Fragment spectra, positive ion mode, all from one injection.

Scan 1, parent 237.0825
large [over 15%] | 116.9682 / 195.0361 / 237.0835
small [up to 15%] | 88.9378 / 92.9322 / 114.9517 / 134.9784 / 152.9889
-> Likely calcium adduct ion: CaC8H21O3S+. (p = 0.93). Elutes at 544 s.

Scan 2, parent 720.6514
large [over 15%] | 339.2892 [C21H39O3+] / 421.3656 [C27H49O3+] / 423.3835 [C27H51O3+] / 605.5479 [C39H73O4+ (loss of C6H13NO)] / 685.6075 / 703.6205 [C45H83O5+ (loss of NH3)] / 720.6456 [precursor]
small [up to 15%] | 184.0722 / 337.2719 [C21H37O3+] / 341.3050 [C21H41O3+] / 347.3301 [C24H43O+] / 419.3491 / 549.4813 / 579.5305
-> The ion is C45H86NO5+. (p = 0.99). Elutes at 545 s.

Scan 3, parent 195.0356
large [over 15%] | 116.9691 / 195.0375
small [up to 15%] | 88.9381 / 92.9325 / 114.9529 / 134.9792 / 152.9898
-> Reads as inorganic or metal-containing ion. (p = 0.80). Elutes at 547 s.

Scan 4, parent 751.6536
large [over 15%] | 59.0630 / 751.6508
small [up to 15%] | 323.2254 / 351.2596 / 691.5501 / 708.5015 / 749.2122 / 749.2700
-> The ion is C45H87N2O6+. Another ion of the same compound would help confirm this. Elutes at 558 s.

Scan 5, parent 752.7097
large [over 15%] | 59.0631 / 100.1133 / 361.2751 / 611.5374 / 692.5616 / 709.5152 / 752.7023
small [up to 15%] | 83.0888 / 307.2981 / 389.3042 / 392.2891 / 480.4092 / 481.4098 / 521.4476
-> Ion formula probably C47H94NO5+. This scan alone may not settle the call. Elutes at 560 s.

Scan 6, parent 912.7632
large [over 15%] | 895.7344 / 912.7560
small [up to 15%] | 575.5048 / 599.5084 / 601.5179 / 603.5373 / 613.4838 / 615.4987 / 714.7028 / 732.7225 / 825.5677 / 853.5912 / 877.7203 / 894.7742
-> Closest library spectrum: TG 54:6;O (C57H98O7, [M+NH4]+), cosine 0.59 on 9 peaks; too weak to name it. Elutes at 564 s.

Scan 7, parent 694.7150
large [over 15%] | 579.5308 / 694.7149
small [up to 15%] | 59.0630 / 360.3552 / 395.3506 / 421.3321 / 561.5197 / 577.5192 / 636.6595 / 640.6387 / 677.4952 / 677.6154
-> Reads as inorganic or metal-containing ion. (p = 0.80). Elutes at 565 s.

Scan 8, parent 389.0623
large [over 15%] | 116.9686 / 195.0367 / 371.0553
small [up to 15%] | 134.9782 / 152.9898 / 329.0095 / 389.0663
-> The ion at 195.0367 would be the monomer if this is a proton-bound dimer. Losses from the precursor: H2O to 371.0553. Elutes at 577 s.

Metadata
Sample origin: Mus musculus
Study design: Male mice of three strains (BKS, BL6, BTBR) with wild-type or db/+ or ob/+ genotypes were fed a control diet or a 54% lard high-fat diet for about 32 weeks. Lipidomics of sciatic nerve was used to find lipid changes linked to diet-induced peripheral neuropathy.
Sample: strain: BTBR; material: sciatic nerve; treatment: control diet; genotype: ob/+ heterozygote; method: QTOF positive mode; time: 36 weeks of age
Title: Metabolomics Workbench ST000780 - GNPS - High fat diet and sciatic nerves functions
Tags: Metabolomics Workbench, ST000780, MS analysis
